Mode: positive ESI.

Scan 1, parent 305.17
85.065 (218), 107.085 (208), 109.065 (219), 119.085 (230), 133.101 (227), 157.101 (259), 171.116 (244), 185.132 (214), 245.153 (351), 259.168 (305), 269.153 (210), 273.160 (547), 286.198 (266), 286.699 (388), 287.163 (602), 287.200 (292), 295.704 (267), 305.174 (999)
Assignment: Low-mass fragments fit 109.065 C7H9O+, 107.085 C8H11+, 85.065 C5H9O+. Formula: undetermined. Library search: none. tR 8.5 min.

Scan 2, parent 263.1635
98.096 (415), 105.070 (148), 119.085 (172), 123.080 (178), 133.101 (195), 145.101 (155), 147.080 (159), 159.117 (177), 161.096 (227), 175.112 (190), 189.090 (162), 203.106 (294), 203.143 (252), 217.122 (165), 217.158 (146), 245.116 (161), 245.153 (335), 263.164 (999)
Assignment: Low-mass fragments fit 159.117 C12H15+, 123.080 C8H11O+, 119.085 C9H11+, 105.070 C8H9+, 98.096 C6H12N+. Formula: undetermined. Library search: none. tR 8.5 min.

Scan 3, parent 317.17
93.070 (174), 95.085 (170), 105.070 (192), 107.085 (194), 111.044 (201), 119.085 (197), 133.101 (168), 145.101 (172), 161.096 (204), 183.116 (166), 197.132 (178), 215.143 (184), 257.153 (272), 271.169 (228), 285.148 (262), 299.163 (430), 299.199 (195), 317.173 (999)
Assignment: Low-mass fragments fit 119.085 C9H11+, 111.044 C6H7O2+, 107.085 C8H11+, 105.070 C8H9+, 95.085 C7H11+, 93.070 C7H9+. Formula: undetermined. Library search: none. tR 8.5 min.
